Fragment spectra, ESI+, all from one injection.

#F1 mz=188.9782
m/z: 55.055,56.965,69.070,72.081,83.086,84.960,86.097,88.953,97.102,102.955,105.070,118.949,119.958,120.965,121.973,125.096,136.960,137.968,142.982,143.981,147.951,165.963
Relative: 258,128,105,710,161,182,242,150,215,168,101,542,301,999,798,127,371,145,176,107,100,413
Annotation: Likely inorganic or metal-containing ion. Eluted at 448 s.

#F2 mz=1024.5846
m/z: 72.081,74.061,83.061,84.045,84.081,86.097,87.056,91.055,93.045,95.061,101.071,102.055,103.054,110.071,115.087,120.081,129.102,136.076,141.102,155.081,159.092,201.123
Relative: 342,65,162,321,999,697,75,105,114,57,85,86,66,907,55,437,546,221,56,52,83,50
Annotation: Low-mass fragments fit 159.092 C10H11N2+, 136.076 C8H10NO+, 120.081 C8H10N+, 115.087 C5H11N2O+, 110.071 C5H8N3+, 103.054 C8H7+, 102.055 C4H8NO2+, 101.071 C4H9N2O+, 95.061 C5H7N2+, 93.045 C5H5N2+, 91.055 C7H7+, 87.056 C3H7N2O+, 86.097 C5H12N+, 84.081 C5H10N+, 84.045 C4H6NO+, 83.061 C4H7N2+, 74.061 C3H8NO+, 72.081 C4H10N+. Eluted at 363 s.

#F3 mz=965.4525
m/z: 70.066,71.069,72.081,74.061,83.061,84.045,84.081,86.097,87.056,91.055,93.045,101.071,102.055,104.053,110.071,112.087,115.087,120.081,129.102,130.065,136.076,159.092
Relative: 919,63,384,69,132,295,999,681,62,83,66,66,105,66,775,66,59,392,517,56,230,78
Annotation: Low-mass fragments fit 159.092 C10H11N2+, 130.065 C9H8N+, 120.081 C8H10N+, 115.087 C5H11N2O+, 112.087 C5H10N3+, 110.071 C5H8N3+, 102.055 C4H8NO2+, 101.071 C4H9N2O+, 93.045 C5H5N2+, 91.055 C7H7+, 87.056 C3H7N2O+, 86.097 C5H12N+, 84.081 C5H10N+, 84.045 C4H6NO+, 83.061 C4H7N2+, 74.061 C3H8NO+, 72.081 C4H10N+, 70.066 C4H8N+. Eluted at 365 s.

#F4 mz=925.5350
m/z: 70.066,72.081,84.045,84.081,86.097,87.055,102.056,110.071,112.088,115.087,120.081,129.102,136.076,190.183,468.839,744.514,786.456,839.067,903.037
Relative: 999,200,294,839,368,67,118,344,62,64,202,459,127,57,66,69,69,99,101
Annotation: Low-mass fragments fit 120.081 C8H10N+, 115.087 C5H11N2O+, 110.071 C5H8N3+, 102.056 C4H8NO2+, 87.055 C3H7N2O+, 86.097 C5H12N+, 84.081 C5H10N+, 84.045 C4H6NO+, 72.081 C4H10N+, 70.066 C4H8N+. Eluted at 373 s.

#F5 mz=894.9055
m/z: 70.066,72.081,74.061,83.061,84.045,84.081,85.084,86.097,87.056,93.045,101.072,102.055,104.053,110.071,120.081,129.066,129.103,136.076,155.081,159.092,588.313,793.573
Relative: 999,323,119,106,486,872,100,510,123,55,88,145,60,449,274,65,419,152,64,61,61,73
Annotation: Low-mass fragments fit 159.092 C10H11N2+, 129.103 C6H13N2O+, 129.066 C5H9N2O2+, 120.081 C8H10N+, 110.071 C5H8N3+, 102.055 C4H8NO2+, 101.072 C4H9N2O+, 93.045 C5H5N2+, 87.056 C3H7N2O+, 86.097 C5H12N+, 84.081 C5H10N+, 84.045 C4H6NO+, 83.061 C4H7N2+, 74.061 C3H8NO+, 72.081 C4H10N+, 70.066 C4H8N+. Eluted at 372 s.

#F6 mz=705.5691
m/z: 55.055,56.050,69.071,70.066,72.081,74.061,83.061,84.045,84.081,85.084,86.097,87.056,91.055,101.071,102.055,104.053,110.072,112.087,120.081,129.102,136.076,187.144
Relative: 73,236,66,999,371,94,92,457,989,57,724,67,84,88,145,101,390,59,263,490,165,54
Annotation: Low-mass fragments fit 120.081 C8H10N+, 112.087 C5H10N3+, 110.072 C5H8N3+, 102.055 C4H8NO2+, 101.071 C4H9N2O+, 91.055 C7H7+, 87.056 C3H7N2O+, 86.097 C5H12N+, 84.081 C5H10N+, 84.045 C4H6NO+, 83.061 C4H7N2+, 74.061 C3H8NO+, 72.081 C4H10N+, 70.066 C4H8N+, 69.071 C5H9+, 56.050 C3H6N+, 55.055 C4H7+. Eluted at 367 s.

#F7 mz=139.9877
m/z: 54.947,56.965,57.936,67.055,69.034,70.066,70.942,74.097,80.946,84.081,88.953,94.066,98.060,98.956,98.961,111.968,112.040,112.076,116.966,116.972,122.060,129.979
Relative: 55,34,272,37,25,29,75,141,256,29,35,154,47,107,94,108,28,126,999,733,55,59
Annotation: Likely inorganic or metal-containing ion. Eluted at 450 s.

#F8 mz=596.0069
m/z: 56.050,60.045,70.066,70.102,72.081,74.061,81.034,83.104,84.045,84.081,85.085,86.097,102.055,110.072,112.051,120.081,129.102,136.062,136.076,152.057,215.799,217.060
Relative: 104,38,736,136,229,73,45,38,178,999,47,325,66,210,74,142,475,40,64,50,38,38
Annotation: Tentative composition C22H19Cl2F3N3O5S2+. Class: Benzene and substituted derivatives. Eluted at 371 s.
Fragment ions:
- 56.050 C3H6N+
- 70.066 C4H8N+
- 72.081 C4H10N+
- 74.061 C3H8NO+
- 84.045 C4H6NO+
- 84.081 C5H10N+
- 86.097 C5H12N+
- 102.055 C4H8NO2+
- 110.072 C5H8N3+
- 112.051 C4H6N3O+
- 120.081 C8H10N+
- 129.102 C6H13N2O+
- 136.076 C8H10NO+

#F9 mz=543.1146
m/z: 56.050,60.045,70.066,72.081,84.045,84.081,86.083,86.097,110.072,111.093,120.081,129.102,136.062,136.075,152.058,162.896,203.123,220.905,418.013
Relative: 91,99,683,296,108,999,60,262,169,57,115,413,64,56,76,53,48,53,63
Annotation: Low-mass fragments fit 120.081 C8H10N+, 111.093 C6H11N2+, 110.072 C5H8N3+, 86.097 C5H12N+, 84.081 C5H10N+, 84.045 C4H6NO+, 72.081 C4H10N+, 70.066 C4H8N+, 60.045 C2H6NO+, 56.050 C3H6N+. Eluted at 369 s.

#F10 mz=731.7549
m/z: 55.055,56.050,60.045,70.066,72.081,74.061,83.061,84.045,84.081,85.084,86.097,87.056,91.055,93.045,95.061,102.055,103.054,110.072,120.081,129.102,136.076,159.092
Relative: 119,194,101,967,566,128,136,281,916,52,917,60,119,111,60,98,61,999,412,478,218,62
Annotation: Low-mass fragments fit 159.092 C10H11N2+, 136.076 C8H10NO+, 120.081 C8H10N+, 110.072 C5H8N3+, 103.054 C8H7+, 102.055 C4H8NO2+, 95.061 C5H7N2+, 93.045 C5H5N2+, 91.055 C7H7+, 87.056 C3H7N2O+, 86.097 C5H12N+, 84.081 C5H10N+, 84.045 C4H6NO+, 83.061 C4H7N2+, 74.061 C3H8NO+, 72.081 C4H10N+, 70.066 C4H8N+, 60.045 C2H6NO+, 56.050 C3H6N+, 55.055 C4H7+. Eluted at 367 s.

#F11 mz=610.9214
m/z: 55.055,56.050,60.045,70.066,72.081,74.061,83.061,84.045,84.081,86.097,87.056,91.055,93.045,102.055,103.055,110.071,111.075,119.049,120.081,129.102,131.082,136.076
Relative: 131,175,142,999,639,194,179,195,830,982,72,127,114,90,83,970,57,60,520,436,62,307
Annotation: Low-mass fragments fit 131.082 C5H11N2O2+, 120.081 C8H10N+, 110.071 C5H8N3+, 103.055 C8H7+, 102.055 C4H8NO2+, 93.045 C5H5N2+, 91.055 C7H7+, 87.056 C3H7N2O+, 86.097 C5H12N+, 84.081 C5H10N+, 84.045 C4H6NO+, 83.061 C4H7N2+, 74.061 C3H8NO+, 72.081 C4H10N+, 70.066 C4H8N+, 60.045 C2H6NO+, 56.050 C3H6N+, 55.055 C4H7+. Eluted at 370 s.

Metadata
Organism: Golden Syrian hamster
Mass spectrometer: Q Exactive Plus
Method: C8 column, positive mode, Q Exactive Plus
Health: infected with Leishmania donovani
Material: spleen
Treatment: antibiotics
Dataset: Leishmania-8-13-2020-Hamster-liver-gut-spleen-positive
